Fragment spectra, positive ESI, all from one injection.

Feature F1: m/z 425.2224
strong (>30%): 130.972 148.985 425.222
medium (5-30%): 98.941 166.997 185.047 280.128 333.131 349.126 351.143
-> Not annotated. Retention time: 4.2 min.

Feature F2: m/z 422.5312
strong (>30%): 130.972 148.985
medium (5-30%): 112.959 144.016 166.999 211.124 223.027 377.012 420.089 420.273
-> Likely inorganic or metal-containing ion. Retention time: 4.4 min.

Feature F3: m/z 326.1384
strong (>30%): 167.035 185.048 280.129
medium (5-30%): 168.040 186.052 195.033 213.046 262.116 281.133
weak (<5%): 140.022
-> C19H20NO4+; most likely C19H19NO4 as [M+H]+. No structure assigned. Retention time: 4.6 min.

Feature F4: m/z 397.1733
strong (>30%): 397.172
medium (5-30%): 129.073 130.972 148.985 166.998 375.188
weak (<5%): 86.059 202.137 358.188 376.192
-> Ion formula probably C20H26N2NaO5+. A better scan would help confirm this. Retention time: 4.6 min.

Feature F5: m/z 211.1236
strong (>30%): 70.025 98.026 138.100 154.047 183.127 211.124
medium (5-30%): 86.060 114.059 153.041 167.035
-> No annotation. Retention time: 4.6 min.

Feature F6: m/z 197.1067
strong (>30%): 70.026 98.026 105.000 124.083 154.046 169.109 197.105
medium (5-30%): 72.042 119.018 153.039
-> No annotation. Retention time: 4.7 min.

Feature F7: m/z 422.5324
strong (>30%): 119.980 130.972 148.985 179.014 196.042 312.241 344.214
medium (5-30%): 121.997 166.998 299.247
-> Likely inorganic or metal-containing ion. A better scan would help confirm this. Retention time: 5.0 min.

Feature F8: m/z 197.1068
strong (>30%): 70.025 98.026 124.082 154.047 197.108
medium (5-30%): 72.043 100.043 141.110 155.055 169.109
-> No confident match or formula. Retention time: 5.3 min.

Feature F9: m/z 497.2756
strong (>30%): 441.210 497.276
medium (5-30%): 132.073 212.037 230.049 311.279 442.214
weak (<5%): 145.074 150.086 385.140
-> Ion formula probably C26H34N8NaO+. A better scan would help confirm this. Retention time: 5.7 min.

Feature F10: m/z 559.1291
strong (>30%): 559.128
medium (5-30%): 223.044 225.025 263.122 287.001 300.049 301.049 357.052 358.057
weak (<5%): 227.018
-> Ion formula probably C26H25ClN6NaO3S+. A better scan would help confirm this. Retention time: 6.2 min.
Chance of each structure for C26H25ClN6O3S [M+Na]+: N#CCCN(C1CCCC1)S(=O)(=O)c1ccc(Nc2ncc3c(n2)-c2ccc(Cl)cc2NC(=O)C3)cc1: 8% | [C-]#[N+]CCN(C1CCCC1)S(=O)(=O)c1ccc(Nc2ncc3c(n2)-c2ccc(Cl)cc2NC(=O)C3)cc1: 3% | not listed: 89%

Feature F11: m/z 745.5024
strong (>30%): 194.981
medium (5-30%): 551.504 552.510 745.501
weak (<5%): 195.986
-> Ion formula probably C38H75NaO10P+. Another ion of the same compound would help confirm this. Retention time: 6.3 min.

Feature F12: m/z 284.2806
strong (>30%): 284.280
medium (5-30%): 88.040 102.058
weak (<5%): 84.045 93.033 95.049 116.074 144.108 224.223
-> Low-mass fragments fit 84.045 C4H6NO+. Possible markers: 84.045 (glutamate or glutamine fragment). Retention time: 6.4 min.

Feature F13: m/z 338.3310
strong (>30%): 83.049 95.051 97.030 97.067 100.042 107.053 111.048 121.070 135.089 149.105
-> Low-mass fragments fit 83.049 C5H7O+. Retention time: 6.8 min.

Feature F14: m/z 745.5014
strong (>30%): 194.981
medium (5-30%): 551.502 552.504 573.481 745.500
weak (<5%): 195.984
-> Ion formula probably C38H75NaO10P+. Retention time: 6.9 min.

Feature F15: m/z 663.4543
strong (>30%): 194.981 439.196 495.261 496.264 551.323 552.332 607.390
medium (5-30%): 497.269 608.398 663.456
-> The ion is C42H64O4P+. A better scan would help confirm this. Retention time: 7.3 min.

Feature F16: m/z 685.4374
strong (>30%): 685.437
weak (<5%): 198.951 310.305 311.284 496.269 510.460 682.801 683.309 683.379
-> Ion formula probably C37H67O7P2+. A better scan would help confirm this. Retention time: 7.4 min.

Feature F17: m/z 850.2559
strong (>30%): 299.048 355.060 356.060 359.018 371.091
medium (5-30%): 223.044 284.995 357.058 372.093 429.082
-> Ion formula probably C42H44NO18+. Another ion of the same compound would help confirm this. Retention time: 7.6 min.
Peaks: 429.082 = C21H17O10+ | 371.091 = C23H15O5+ | 356.060 = C14H14NO10+ | 223.044 = C7H11O8+

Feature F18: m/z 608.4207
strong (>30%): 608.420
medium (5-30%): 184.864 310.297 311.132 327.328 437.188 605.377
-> Ion formula probably C31H64NO6P2+. A better scan would help confirm this. Retention time: 8.0 min.

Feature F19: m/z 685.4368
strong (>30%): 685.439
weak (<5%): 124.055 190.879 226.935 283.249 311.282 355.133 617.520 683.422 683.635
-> The ion is C42H63NaO4P+. Another ion of the same compound would help confirm this. Retention time: 8.2 min.

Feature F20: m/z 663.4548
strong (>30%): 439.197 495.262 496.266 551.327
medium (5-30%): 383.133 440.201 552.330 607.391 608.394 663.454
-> The ion is C42H64O4P+. A better scan would help confirm this. Retention time: 8.3 min.

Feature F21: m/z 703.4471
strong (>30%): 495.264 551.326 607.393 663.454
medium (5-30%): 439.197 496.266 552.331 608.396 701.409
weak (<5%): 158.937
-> Ion formula probably C42H65NaO5P+. Retention time: 8.5 min.
Peaks: 607.393 = C38H56O4P+ (loss of C4H9NaO) | 551.326 = C32H49NaO4P+ (loss of C10H16O)

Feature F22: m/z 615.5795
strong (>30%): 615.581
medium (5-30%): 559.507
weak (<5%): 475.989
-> Likely inorganic or metal-containing ion. A better scan would help confirm this. Retention time: 8.8 min.

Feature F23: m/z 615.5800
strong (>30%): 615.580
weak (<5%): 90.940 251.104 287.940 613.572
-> Likely inorganic or metal-containing ion. Retention time: 8.9 min.

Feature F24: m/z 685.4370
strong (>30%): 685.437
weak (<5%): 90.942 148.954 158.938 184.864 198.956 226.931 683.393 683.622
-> Ion formula probably C42H63NaO4P+. Another ion of the same compound would help confirm this. Retention time: 9.1 min.

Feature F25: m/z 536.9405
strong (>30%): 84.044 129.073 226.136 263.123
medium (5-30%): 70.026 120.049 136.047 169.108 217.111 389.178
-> Low-mass fragments fit 84.044 C4H6NO+. Possible markers: 84.044 (glutamate or glutamine fragment). Retention time: 9.4 min.

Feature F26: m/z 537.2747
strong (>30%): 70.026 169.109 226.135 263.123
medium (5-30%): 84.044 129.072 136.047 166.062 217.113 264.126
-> Low-mass fragments fit 169.109 C7H13N4O+, 84.044 C4H6NO+. Possible markers: 84.044 (glutamate or glutamine fragment). Retention time: 9.4 min.

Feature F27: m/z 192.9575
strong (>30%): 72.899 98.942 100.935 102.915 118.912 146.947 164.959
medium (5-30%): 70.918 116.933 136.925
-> Likely inorganic or metal-containing ion. Retention time: 9.5 min.

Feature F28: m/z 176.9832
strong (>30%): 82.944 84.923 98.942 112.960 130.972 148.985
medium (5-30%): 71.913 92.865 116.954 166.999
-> Likely inorganic or metal-containing ion. Retention time: 9.5 min.

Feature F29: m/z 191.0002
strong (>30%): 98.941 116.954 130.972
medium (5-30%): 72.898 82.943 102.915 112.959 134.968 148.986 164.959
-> Likely inorganic or metal-containing ion. Retention time: 9.5 min.

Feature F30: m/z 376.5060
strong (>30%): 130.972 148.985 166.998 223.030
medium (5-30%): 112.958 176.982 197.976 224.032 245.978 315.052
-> Likely inorganic or metal-containing ion. A better scan would help confirm this. Retention time: 9.6 min.

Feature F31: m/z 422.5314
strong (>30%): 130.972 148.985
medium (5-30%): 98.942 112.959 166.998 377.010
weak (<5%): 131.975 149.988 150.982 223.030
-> Likely inorganic or metal-containing ion. Retention time: 9.6 min.

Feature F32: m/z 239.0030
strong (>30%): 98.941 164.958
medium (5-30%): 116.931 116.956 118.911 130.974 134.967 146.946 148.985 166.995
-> Likely inorganic or metal-containing ion. Retention time: 10.0 min.

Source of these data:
Species named by the depositors: Skin microbe isolates
Instrument: impact HD
Preparation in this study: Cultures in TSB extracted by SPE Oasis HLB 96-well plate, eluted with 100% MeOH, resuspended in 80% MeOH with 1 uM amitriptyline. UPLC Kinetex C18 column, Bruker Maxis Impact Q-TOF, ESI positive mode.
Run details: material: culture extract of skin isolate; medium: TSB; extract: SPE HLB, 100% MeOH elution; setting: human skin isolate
Data set: Human Skin Microbiome Isolates
Keywords: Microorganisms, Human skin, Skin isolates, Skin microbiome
